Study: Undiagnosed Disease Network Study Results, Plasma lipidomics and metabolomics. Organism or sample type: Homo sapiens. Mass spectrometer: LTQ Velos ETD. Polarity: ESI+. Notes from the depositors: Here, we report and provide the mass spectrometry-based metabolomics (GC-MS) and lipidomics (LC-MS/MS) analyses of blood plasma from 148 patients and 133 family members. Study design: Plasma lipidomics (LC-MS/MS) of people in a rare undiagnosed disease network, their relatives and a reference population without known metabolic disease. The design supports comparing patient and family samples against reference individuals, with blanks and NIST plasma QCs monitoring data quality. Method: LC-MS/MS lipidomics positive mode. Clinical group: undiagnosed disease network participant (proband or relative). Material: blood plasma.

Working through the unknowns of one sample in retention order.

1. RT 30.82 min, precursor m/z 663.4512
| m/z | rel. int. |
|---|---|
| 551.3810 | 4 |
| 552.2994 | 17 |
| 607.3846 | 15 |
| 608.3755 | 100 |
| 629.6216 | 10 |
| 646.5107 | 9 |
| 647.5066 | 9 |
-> Ion formula C42H64O4P+; adduct and structure open. A better scan would help confirm this. Much of the strong signal is not assigned to this ion.

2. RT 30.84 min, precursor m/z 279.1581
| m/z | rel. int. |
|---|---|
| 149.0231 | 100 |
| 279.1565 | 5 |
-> Likely formula C16H22O4 ([M+H]+, ion C16H23O4+). Class: Benzene and substituted derivatives.
Ranked candidates for C16H22O4 [M+H]+: Dibutyl phthalate, CCCCOC(=O)c1ccccc1C(=O)OCCCC: 0.27; Octyl hydrogen phthalate, CCCCCCCCOC(=O)c1ccccc1C(=O)O: 0.07; Diisobutyl phthalate, CC(C)COC(=O)c1ccccc1C(=O)OCC(C)C: 0.07; not listed: 0.59
Fragment ions: 149.0231 C8H5O3+; 279.1565 C16H23O4+ (precursor)

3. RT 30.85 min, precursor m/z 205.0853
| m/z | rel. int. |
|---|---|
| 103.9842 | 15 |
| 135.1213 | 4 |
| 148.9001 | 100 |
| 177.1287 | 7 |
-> Ion formula probably C12H13O3+. A better scan would help confirm this. Much of the strong signal is not assigned to this ion.

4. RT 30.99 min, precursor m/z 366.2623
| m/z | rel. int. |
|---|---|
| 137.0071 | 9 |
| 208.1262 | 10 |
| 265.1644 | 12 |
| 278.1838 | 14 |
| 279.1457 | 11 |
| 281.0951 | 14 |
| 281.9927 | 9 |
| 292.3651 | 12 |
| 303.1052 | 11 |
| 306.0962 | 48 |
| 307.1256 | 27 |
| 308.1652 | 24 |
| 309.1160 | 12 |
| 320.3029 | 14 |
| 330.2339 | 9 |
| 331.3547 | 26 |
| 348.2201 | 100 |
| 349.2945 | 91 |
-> Ion formula probably C21H36NO4+. A better scan would help confirm this. Much of the strong signal is not assigned to this ion.

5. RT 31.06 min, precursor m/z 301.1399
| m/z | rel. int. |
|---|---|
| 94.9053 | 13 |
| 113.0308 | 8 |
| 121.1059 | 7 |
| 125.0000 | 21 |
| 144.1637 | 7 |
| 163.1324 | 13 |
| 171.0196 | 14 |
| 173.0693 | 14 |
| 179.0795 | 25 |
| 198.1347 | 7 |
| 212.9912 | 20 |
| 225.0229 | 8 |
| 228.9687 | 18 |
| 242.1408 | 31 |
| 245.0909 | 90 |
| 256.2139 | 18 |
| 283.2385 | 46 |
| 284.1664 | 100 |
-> Ion formula probably C16H22NaO4+. A better scan would help confirm this.

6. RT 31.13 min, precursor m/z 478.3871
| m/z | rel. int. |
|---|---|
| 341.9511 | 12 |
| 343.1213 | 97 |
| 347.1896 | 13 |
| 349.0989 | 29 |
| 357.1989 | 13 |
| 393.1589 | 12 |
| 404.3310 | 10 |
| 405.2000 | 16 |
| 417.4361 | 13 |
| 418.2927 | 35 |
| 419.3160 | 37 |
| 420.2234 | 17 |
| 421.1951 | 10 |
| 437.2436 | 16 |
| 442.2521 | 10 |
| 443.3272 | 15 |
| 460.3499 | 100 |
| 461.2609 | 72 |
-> Ion formula probably C29H52NO4+. Much of the strong signal is not assigned to this ion.

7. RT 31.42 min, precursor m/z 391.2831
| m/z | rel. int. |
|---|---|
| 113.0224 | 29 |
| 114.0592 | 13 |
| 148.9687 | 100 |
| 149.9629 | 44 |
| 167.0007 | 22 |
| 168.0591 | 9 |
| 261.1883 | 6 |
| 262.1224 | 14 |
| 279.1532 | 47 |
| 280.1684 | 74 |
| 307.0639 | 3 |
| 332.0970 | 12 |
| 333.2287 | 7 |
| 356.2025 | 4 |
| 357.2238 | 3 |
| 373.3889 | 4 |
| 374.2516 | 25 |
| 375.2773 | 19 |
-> Ion formula probably C24H39O4+. Much of the strong signal is not assigned to this ion.

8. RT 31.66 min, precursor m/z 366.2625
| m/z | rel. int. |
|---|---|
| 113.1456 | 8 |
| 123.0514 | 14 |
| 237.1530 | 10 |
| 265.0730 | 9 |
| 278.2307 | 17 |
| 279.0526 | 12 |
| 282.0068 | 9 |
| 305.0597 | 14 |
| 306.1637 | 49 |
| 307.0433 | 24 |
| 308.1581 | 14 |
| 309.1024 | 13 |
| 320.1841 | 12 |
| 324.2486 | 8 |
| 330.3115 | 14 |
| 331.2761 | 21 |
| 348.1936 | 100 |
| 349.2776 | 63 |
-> Ion formula probably C21H36NO4+. Much of the strong signal is not assigned to this ion.

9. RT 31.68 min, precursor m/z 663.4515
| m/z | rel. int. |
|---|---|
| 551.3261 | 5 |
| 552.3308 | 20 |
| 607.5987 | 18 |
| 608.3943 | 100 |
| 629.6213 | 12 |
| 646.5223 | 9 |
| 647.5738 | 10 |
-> Ion formula C42H64O4P+; adduct and structure open. A better scan would help confirm this.

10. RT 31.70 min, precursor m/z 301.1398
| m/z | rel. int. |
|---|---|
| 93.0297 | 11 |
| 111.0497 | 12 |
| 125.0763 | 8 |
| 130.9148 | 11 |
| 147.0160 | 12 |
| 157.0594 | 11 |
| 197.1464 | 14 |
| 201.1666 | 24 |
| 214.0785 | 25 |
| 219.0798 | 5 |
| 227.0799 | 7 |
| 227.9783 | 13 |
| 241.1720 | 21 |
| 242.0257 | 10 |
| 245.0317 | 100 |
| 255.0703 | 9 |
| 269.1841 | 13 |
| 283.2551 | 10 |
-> Ion formula probably C16H22NaO4+. A better scan would help confirm this.

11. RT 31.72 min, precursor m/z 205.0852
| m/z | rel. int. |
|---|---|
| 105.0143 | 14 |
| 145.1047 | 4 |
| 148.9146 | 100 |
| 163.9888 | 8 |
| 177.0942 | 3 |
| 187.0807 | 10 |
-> Ion formula probably C12H13O3+. A better scan would help confirm this. Much of the strong signal is not assigned to this ion.

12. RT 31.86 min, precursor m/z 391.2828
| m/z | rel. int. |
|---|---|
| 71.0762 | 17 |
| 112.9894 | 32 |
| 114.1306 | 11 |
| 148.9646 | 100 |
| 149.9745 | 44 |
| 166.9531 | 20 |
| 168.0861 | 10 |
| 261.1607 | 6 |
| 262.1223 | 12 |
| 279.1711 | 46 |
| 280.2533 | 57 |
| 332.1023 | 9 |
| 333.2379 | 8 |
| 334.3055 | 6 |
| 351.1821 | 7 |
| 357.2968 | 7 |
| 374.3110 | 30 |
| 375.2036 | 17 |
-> Ion formula probably C24H39O4+. A better scan would help confirm this. Much of the strong signal is not assigned to this ion.

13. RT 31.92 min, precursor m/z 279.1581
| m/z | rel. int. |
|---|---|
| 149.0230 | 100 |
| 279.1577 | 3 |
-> Likely formula C16H22O4 ([M+H]+, ion C16H23O4+). Class: Benzene and substituted derivatives.
Ranked candidates for C16H22O4 [M+H]+: Dibutyl phthalate, CCCCOC(=O)c1ccccc1C(=O)OCCCC: 0.27; Octyl hydrogen phthalate, CCCCCCCCOC(=O)c1ccccc1C(=O)O: 0.06; Diisobutyl phthalate, CC(C)COC(=O)c1ccccc1C(=O)OCC(C)C: 0.06; not listed: 0.61
Fragment ions: 149.0230 C8H5O3+; 279.1577 C16H23O4+ (precursor)

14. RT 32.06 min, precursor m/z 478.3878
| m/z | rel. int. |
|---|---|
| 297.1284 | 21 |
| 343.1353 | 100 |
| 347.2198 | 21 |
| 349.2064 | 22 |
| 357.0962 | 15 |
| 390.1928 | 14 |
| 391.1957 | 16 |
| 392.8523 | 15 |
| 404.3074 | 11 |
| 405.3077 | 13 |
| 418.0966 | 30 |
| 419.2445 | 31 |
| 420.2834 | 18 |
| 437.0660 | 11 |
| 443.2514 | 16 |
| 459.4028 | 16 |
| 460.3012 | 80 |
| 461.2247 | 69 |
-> Ion formula probably C29H52NO4+. Much of the strong signal is not assigned to this ion.

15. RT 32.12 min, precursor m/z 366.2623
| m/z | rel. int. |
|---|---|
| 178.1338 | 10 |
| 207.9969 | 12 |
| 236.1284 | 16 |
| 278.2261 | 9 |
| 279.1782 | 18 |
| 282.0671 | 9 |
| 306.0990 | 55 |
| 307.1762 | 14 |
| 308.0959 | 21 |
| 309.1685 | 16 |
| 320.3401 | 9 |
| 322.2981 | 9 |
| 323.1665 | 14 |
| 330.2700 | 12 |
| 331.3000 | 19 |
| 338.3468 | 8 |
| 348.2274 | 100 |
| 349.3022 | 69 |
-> Ion formula probably C21H36NO4+. Much of the strong signal is not assigned to this ion.

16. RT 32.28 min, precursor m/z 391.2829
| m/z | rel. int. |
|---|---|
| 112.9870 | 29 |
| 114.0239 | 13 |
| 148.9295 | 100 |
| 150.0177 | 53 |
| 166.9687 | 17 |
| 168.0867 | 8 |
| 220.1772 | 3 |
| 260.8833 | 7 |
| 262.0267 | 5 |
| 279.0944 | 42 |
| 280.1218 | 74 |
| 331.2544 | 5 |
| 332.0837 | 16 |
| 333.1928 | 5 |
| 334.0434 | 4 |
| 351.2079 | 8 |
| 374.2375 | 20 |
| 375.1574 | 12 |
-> Ion formula C24H39O4+; adduct and structure open. A better scan would help confirm this. Much of the strong signal is not assigned to this ion.

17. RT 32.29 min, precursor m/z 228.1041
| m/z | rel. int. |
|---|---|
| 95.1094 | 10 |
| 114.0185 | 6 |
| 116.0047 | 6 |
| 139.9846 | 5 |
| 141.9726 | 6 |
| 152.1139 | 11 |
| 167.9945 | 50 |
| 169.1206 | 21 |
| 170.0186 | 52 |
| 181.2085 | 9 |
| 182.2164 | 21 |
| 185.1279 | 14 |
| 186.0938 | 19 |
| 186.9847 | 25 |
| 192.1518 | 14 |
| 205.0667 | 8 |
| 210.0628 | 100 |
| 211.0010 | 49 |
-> Neutral losses: C2H2O to 186.0938.

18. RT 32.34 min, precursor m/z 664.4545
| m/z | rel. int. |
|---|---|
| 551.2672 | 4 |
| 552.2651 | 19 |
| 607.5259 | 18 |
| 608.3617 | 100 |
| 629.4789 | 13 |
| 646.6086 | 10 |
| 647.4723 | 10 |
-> Ion formula probably C42H64O4P+. What was isolated is the M+1 isotope of that ion.

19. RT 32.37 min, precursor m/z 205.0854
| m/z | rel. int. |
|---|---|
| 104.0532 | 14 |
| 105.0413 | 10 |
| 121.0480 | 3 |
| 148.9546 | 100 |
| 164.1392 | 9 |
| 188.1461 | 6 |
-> Ion formula C12H13O3+; adduct and structure open. A better scan would help confirm this. Much of the strong signal is not assigned to this ion.

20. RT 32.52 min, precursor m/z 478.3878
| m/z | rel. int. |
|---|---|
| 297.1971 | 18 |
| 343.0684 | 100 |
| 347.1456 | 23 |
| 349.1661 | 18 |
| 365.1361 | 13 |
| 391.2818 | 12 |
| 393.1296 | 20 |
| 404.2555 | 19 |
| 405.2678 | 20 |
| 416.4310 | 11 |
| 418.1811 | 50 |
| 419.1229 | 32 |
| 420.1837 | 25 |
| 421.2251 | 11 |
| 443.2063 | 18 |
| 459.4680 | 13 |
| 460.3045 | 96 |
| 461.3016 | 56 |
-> Ion formula probably C29H52NO4+. A better scan would help confirm this. Much of the strong signal is not assigned to this ion.

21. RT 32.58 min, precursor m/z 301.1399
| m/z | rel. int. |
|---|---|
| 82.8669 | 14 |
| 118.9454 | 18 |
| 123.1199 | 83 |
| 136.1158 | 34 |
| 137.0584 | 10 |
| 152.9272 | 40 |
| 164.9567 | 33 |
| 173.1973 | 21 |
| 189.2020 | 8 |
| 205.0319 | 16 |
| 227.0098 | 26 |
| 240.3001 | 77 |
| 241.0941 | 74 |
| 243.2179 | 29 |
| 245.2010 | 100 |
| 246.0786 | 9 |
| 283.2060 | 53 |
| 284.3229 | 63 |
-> Ion formula probably C16H22NaO4+. A better scan would help confirm this.

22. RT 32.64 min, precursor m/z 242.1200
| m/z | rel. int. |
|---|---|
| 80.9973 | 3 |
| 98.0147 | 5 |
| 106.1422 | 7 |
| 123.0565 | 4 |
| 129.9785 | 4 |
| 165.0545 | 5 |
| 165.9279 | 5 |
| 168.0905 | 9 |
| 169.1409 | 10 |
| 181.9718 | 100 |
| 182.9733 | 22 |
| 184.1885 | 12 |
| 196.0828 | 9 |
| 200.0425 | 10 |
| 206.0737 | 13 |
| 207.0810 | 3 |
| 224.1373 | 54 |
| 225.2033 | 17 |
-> Ion formula probably C12H20NO2S+. A better scan would help confirm this. Much of the strong signal is not assigned to this ion.

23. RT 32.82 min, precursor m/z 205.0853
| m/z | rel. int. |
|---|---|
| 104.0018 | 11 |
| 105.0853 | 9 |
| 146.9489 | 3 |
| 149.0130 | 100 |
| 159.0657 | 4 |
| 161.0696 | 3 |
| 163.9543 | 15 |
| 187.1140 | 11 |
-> Ion formula C12H13O3+; adduct and structure open. A better scan would help confirm this. Much of the strong signal is not assigned to this ion.

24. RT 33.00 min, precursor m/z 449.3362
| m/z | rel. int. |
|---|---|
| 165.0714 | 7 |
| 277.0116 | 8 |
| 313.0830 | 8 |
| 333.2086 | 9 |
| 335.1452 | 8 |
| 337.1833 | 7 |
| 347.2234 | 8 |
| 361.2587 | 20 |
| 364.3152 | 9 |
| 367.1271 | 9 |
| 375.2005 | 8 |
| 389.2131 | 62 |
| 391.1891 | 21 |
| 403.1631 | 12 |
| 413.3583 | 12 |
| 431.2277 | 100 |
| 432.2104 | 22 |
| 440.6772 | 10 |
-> Ion formula probably C26H45N2O4+. A better scan would help confirm this. Much of the strong signal is not assigned to this ion.

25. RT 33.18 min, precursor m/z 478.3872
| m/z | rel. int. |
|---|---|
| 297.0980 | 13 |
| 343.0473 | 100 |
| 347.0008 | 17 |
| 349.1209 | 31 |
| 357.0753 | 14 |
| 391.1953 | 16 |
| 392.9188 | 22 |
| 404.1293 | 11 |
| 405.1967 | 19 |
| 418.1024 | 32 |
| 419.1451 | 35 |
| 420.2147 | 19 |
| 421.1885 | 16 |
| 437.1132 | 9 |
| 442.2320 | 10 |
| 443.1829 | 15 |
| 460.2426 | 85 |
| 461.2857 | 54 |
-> Ion formula probably C29H52NO4+. Much of the strong signal is not assigned to this ion.
